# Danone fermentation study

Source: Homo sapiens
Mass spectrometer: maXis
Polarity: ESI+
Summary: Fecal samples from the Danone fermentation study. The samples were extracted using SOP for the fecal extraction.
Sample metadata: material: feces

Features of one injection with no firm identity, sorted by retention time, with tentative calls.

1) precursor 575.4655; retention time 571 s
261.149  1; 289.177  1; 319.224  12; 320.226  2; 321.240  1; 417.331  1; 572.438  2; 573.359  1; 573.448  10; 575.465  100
Best ion formula, uncertain: C34H64NaO5+.

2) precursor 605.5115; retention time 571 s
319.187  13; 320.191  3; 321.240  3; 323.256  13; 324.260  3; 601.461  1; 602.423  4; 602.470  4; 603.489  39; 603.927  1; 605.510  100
Composition C36H70NaO5+; not identified further. Another ion of the same compound would help confirm this.

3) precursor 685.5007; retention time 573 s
399.215  2; 401.229  100 <C22H34NaO5+>; 402.233  19; 403.239  5; 683.485  8; 683.541  5; 685.501  84 <C40H70NaO7+ precursor>
Best ion formula, uncertain: C40H70NaO7+. Estimated probability 0.64.

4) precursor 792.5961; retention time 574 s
182.059  1; 347.181  1; 409.345  10 <C27H46NaO+>; 410.348  3; 427.297  1; 427.354  13 <C27H48NaO2+>; 428.357  2; 482.313  1 <C26H44NO7+>; 788.524  1; 788.568  1; 789.454  1; 789.569  5; 790.564  3; 792.596  100 <C44H83NNaO9+ precursor>
Tentatively the lipid HexCer 38:2;O3 (C44H83NO9, [M+Na]+). Another ion of the same compound would help confirm this. Estimated probability 0.69.

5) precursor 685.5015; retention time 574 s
357.236  2; 399.215  5 <C22H32NaO5+>; 401.230  98 <C22H34NaO5+>; 402.233  25; 403.240  6; 414.296  7; 682.568  2; 683.487  14; 683.539  9; 685.501  100 <C40H70NaO7+ precursor>
Best ion formula, uncertain: C40H70NaO7+. Estimated probability 0.64.

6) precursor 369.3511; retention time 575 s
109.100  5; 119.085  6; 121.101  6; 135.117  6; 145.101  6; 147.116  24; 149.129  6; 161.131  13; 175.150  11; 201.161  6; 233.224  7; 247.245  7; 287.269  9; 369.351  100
Composition C27H45+; not identified further.

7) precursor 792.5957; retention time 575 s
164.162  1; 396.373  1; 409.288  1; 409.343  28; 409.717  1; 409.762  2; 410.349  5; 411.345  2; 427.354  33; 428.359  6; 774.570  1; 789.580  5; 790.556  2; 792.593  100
Best ion formula, uncertain: C44H83NNaO9+. Another ion of the same compound would help confirm this.

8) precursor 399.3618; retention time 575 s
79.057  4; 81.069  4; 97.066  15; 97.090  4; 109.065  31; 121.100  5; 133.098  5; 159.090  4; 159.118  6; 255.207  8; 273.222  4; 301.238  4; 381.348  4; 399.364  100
C28H47O+; most likely C28H46O as [M+H]+. No structure assigned.

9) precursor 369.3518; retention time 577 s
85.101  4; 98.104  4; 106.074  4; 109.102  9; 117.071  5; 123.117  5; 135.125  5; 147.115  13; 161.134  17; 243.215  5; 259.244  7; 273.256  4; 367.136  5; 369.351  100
Best ion formula, uncertain: C27H45+.

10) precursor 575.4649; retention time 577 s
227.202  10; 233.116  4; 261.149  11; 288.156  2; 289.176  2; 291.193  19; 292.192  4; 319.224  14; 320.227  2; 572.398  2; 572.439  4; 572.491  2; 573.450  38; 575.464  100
Best ion formula, uncertain: C34H64NaO5+.

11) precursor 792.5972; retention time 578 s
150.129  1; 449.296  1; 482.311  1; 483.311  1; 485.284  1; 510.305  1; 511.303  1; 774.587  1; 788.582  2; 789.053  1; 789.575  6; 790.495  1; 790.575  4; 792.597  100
Composition C44H83NNaO9+; not identified further. Another ion of the same compound would help confirm this.

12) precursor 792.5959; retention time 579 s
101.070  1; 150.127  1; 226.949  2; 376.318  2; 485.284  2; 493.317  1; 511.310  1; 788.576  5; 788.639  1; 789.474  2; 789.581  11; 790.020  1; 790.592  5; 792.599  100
Composition C44H83NNaO9+; not identified further. Another ion of the same compound would help confirm this.

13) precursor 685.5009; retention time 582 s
101.071  12; 401.230  100 <C22H34NaO5+>; 402.234  20; 403.239  9; 683.541  16; 685.501  89 <C40H70NaO7+ precursor>
Best ion formula, uncertain: C40H70NaO7+. Estimated probability 0.64.

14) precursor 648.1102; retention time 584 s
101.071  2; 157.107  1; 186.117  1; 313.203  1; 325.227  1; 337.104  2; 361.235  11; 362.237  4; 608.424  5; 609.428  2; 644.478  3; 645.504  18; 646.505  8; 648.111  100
By mass alone: 101.071 C4H9N2O+.

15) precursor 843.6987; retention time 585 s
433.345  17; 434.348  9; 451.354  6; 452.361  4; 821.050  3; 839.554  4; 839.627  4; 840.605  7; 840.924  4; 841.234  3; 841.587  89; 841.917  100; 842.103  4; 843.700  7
Best ion formula, uncertain: C58H92NaO2+. Some main peaks are unassigned, so the spectrum may be mixed.

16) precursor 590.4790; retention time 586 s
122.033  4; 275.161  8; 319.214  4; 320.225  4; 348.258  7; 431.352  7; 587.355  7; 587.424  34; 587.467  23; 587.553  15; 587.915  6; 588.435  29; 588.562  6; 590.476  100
Unassigned.

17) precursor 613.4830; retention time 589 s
149.083  6; 299.164  8 <C19H23O3+>; 301.179  50 <C19H25O3+>; 302.186  8; 331.190  6 <C20H27O4+>; 333.206  31 <C20H29O4+>; 334.200  5; 343.225  10; 410.106  5; 411.362  5 <C29H47O+>; 610.494  24; 611.401  15; 611.466  26; 613.485  100 <C39H65O5+ precursor>
Best ion formula, uncertain: C39H65O5+. Estimated probability 0.59.

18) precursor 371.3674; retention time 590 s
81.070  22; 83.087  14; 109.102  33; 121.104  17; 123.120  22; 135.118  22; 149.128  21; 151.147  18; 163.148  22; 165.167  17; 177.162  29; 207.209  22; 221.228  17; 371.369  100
Composition C27H47+; not identified further. This scan alone may not settle the call.

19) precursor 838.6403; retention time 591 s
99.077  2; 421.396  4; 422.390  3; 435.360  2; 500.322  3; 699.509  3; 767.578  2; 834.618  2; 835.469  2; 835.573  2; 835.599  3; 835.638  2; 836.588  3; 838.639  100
Best ion formula, uncertain: C46H89NNaO10+. Another ion of the same compound would help confirm this.

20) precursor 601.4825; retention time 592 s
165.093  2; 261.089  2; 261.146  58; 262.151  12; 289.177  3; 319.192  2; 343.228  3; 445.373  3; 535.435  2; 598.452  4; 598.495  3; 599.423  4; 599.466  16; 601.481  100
Best ion formula, uncertain: C38H65O5+. This scan alone may not settle the call.

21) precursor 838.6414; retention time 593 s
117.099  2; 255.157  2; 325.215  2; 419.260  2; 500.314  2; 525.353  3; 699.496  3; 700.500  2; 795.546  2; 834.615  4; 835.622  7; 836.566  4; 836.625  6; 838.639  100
Best ion formula, uncertain: C46H89NNaO10+. Another ion of the same compound would help confirm this.

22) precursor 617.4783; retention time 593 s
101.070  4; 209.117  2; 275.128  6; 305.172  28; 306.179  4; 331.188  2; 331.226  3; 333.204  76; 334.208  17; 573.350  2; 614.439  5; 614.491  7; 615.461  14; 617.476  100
Best ion formula, uncertain: C38H65O6+. This scan alone may not settle the call.

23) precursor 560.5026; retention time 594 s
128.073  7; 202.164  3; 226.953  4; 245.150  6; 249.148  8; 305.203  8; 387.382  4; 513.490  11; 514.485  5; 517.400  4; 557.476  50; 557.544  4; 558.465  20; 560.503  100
Best ion formula, uncertain: C36H66NO3+. This scan alone may not settle the call.

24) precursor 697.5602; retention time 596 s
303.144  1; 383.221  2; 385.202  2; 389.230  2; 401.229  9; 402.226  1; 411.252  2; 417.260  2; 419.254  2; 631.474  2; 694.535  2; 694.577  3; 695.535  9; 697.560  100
Best ion formula, uncertain: C44H74NO5+. The selected precursor is its M+1 isotope peak.

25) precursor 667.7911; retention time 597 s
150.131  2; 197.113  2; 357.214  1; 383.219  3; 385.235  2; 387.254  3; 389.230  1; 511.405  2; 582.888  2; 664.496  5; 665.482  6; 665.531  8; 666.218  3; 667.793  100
Reads as inorganic or metal-containing ion. This scan alone may not settle the call. Estimated probability 0.78.

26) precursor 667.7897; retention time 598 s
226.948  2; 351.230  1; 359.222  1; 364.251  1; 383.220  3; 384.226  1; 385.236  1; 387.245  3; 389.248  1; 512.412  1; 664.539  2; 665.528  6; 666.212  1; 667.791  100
Reads as inorganic or metal-containing ion. This scan alone may not settle the call. Estimated probability 0.78.

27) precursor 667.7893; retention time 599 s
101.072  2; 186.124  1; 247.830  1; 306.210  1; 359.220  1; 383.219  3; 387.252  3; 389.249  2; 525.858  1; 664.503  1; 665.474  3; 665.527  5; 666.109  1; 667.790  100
Reads as inorganic or metal-containing ion. This scan alone may not settle the call. Estimated probability 0.75.

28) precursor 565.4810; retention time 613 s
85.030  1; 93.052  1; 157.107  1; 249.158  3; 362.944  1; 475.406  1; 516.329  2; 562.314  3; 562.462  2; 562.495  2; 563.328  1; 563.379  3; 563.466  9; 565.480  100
No confident match or formula.

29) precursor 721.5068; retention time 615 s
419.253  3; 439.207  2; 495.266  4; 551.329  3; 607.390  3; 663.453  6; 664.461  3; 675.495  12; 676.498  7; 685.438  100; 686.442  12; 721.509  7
Best ion formula, uncertain: C44H70N2O4P+. Another ion of the same compound would help confirm this. Some main peaks are unassigned, so the spectrum may be mixed.
